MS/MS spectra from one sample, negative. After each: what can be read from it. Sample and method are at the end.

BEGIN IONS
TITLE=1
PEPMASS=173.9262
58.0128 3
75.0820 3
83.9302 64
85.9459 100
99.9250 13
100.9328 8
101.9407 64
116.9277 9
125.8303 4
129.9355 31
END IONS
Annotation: Likely inorganic or metal-containing ion. (p = 0.80). tR 2.8 min. CE 35.

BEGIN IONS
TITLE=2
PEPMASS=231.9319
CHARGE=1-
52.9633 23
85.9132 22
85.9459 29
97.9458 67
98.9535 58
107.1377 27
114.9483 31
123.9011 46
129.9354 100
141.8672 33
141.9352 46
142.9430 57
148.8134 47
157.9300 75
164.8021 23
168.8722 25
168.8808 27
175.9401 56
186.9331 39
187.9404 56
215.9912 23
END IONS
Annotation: Likely inorganic or metal-containing ion. (p = 0.80). tR 2.9 min. CE 35.

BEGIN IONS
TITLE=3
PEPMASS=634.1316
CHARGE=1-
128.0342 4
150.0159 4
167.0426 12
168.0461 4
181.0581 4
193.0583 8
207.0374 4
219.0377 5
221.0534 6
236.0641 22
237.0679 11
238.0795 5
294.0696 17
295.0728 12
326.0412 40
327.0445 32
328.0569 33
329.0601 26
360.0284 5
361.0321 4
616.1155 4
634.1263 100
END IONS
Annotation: No formula scored well. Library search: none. tR 2.9 min. CE 35.

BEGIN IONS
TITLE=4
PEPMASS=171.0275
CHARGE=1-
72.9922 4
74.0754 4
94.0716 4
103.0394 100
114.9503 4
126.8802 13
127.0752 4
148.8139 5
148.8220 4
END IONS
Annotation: Tentative composition C5H8NaO5-. This ion alone may not settle the call. (p = 0.75). tR 3.0 min. CE 35.
Peak assignments: 72.9922 C2HO3- (C3H7NaO2 lost); 103.0394 C4H7O3- (CHNaO2 lost)

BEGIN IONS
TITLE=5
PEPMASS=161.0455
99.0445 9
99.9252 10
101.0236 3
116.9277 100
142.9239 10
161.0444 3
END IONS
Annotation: The ion is C6H9O5-. Possibly formed in the source. Some main peaks are unassigned, so the spectrum may be mixed. The spectrum may be mixed. tR 3.0 min. CE 35.

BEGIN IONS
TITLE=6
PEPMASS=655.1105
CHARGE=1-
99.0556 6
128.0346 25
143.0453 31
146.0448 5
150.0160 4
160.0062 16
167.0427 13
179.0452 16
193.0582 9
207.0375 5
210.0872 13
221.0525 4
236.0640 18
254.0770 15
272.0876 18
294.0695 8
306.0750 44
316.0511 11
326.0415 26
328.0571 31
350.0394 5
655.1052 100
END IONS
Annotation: No formula scored well. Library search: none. tR 3.0 min. CE 35.

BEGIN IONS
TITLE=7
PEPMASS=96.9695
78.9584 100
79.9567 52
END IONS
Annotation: The ion is H2O4P-. Possibly formed in the source. (p = 0.96) The spectrum may be mixed. tR 3.0 min. CE 35.
Peak assignments: 78.9584 O3P- (H2O lost)

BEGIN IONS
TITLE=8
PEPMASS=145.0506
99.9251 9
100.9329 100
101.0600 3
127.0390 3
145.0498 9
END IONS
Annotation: The ion is C6H9O4-. Some main peaks are unassigned, so the spectrum may be mixed. tR 3.1 min. CE 35.

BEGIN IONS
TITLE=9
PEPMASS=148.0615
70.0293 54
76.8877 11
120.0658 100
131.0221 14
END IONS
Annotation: Tentative composition C5H10NO4-. (p = 0.89). tR 3.2 min. CE 35.
Peak assignments: 70.0293 C3H4NO- (C2H6O3 lost); 120.0658 C4H10NO3- (CO lost)

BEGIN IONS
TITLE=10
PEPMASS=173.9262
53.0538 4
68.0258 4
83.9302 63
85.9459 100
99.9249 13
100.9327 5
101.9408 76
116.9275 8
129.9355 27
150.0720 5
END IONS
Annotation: Likely inorganic or metal-containing ion. (p = 0.80). tR 3.2 min. CE 35.

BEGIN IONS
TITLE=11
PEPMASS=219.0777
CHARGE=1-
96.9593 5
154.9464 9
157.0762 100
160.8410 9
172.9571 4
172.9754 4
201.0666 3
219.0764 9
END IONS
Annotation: Likely formula C11H12N2O3 ([M-H]-, ion C11H11N2O3-). A better scan would help confirm this. (p = 0.92). tR 3.2 min. CE 35.
Possible structures for C11H12N2O3 [M-H]- (probability): O=C(O)C1CC2(O)c3ccccc3NC2N1, p=27%; Oxindolylalanine, NC(CC1C(=O)Nc2ccccc21)C(=O)O, p=18%; O=C(O)C1CC2c3ccccc3NOC2N1, p=6%; not listed, p=49%
Peak assignments: 157.0762 C10H9N2- (CH2O3 lost); 219.0764 C11H11N2O3- precursor

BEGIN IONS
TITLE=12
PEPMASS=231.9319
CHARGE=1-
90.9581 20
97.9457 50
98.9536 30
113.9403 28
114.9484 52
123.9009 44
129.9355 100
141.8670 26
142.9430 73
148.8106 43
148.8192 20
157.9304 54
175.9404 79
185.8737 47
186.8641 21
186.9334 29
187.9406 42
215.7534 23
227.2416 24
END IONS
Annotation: Likely inorganic or metal-containing ion. (p = 0.80). tR 3.3 min. CE 35.

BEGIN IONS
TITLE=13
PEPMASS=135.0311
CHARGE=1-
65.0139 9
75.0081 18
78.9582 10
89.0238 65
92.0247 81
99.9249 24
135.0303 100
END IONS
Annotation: The ion is C5H3N4O-. A better scan would help confirm this. The spectrum may be mixed. tR 3.3 min. CE 35.

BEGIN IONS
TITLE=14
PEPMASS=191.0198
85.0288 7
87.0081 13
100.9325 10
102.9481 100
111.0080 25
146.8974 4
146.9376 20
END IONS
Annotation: The ion is C6H7O7-. Some main peaks are unassigned, so the spectrum may be mixed. The spectrum may be mixed. tR 3.4 min. CE 35.

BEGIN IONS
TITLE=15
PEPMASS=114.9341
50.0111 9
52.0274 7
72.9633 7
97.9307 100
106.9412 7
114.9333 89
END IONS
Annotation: Likely inorganic or metal-containing ion. (p = 0.65). tR 3.5 min. CE 35.

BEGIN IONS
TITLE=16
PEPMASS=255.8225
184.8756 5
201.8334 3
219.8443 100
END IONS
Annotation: Likely inorganic or metal-containing ion. (p = 0.80). tR 3.5 min. CE 35.

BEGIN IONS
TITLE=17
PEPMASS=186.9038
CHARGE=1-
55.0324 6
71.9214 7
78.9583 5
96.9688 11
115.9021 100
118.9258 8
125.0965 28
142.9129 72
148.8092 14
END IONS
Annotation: Likely inorganic or metal-containing ion. (p = 0.80) The spectrum may be mixed. tR 3.6 min. CE 35.

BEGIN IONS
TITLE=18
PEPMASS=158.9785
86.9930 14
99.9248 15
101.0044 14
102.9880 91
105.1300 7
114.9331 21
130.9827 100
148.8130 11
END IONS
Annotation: Reads as magnesium adduct ion (MgC3H3O6-). (p = 0.86). tR 3.6 min. CE 35.

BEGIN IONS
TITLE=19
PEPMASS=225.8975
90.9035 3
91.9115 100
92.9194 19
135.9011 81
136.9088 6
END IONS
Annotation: Likely inorganic or metal-containing ion. (p = 0.80). tR 3.6 min. CE 35.

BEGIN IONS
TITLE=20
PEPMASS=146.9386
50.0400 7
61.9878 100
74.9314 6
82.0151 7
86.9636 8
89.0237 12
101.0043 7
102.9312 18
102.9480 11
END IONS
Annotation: No formula scored well. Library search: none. The spectrum may be mixed. tR 3.7 min. CE 35.

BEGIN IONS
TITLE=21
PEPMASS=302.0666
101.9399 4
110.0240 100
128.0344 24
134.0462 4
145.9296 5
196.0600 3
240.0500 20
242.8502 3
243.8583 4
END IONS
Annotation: Tentative composition C10H13ClN5O4-. This ion alone may not settle the call. (p = 0.74) The spectrum may be mixed. tR 3.7 min. CE 35.
Peak assignments: 110.0240 C5H4NO2-; 128.0344 C5H6NO3-; 134.0462 C5H4N5-

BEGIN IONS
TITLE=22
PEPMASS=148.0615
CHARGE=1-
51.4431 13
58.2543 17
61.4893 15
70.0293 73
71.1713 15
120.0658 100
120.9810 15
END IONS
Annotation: Tentative composition C5H10NO4-. (p = 0.88). tR 3.8 min. CE 35.
Peak assignments: 70.0293 C3H4NO- (C2H6O3 lost); 120.0658 C4H10NO3- (CO lost)

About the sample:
Sample origin: Homo sapiens
MS platform: Thermo Fusion Tribrid Orbitrap
Clinical group: non-IBD control
Treatment: none (non-IBD control)
Material: colon biopsy
Sample metadata: factor: Control; chromatography: Reversed phase; ACQUITY UPLC CSH C18 (100 x 1 mm, 1.7 um); sample source: Biopsy
Data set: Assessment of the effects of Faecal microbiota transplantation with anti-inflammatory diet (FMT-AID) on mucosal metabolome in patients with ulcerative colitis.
